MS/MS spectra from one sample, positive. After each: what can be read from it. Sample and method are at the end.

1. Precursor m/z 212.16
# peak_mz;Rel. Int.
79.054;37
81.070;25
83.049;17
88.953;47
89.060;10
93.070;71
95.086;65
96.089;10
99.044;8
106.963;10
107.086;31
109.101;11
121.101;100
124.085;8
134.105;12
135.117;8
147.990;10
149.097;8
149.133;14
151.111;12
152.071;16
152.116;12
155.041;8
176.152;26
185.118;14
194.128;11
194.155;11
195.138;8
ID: Not annotated. Elutes at 6.9 min.

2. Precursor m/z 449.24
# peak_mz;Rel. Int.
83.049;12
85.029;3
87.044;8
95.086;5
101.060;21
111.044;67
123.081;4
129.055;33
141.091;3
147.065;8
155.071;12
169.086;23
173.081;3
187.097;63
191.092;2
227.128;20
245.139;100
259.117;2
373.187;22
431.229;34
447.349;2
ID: Low-mass fragments fit 155.071 C8H11O3+, 147.065 C6H11O4+, 129.055 C6H9O3+, 111.044 C6H7O2+, 101.060 C5H9O2+, 87.044 C4H7O2+, 83.049 C5H7O+. Elutes at 7.2 min.

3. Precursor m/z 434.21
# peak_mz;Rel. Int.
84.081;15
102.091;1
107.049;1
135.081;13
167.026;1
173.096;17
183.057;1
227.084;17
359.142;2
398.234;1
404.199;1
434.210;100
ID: Low-mass fragments fit 135.081 C9H11O+, 107.049 C7H7O+, 102.091 C5H12NO+, 84.081 C5H10N+. Elutes at 7.8 min.

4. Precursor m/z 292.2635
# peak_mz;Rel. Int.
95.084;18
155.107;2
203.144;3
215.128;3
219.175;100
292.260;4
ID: Not annotated. Elutes at 8.0 min.

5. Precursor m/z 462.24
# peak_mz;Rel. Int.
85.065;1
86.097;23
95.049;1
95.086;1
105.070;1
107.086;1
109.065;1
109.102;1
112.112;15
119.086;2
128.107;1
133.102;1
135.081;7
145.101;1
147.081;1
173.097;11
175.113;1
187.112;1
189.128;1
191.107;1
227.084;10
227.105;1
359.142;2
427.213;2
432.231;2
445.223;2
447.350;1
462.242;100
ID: Low-mass fragments fit 135.081 C9H11O+, 119.086 C9H11+, 112.112 C7H14N+, 107.086 C8H11+, 95.086 C7H11+, 86.097 C5H12N+. Elutes at 8.2 min.

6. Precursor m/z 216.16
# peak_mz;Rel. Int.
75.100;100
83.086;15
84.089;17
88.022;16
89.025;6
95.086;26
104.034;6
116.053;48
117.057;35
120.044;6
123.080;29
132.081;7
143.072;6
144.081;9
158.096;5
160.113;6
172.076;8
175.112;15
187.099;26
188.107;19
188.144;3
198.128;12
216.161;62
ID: Low-mass fragments fit 158.096 C11H12N+, 104.034 C3H6NO3+, 95.086 C7H11+, 83.086 C6H11+. Elutes at 9.3 min.

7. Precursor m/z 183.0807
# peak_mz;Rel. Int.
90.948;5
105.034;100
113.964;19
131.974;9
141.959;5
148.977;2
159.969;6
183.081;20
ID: Unassigned. Elutes at 9.6 min.

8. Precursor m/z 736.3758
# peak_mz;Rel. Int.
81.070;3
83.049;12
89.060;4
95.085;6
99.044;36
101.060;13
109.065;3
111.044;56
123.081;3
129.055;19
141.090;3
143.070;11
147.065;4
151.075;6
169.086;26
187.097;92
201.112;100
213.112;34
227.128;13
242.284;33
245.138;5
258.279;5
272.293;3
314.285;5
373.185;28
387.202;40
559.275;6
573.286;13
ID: Low-mass fragments fit 143.070 C7H11O3+, 129.055 C6H9O3+, 111.044 C6H7O2+, 101.060 C5H9O2+, 99.044 C5H7O2+, 95.085 C7H11+, 83.049 C5H7O+. Elutes at 10.0 min.

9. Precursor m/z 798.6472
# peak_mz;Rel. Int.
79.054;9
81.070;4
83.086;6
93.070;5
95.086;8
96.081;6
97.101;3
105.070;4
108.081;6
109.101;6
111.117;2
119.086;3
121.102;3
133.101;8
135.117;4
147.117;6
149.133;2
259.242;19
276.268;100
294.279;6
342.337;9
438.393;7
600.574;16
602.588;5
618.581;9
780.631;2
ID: Low-mass fragments fit 147.117 C11H15+, 133.101 C10H13+, 109.101 C8H13+, 108.081 C7H10N+, 96.081 C6H10N+, 95.086 C7H11+, 83.086 C6H11+, 79.054 C6H7+. Elutes at 11.4 min.

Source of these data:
Source given for the study: environmental samples
Mass spectrometer: Q Exactive
Material: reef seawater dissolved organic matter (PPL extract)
Setting: coral reef, Moorea
Extract: solid-phase extraction (PPL)
Dataset: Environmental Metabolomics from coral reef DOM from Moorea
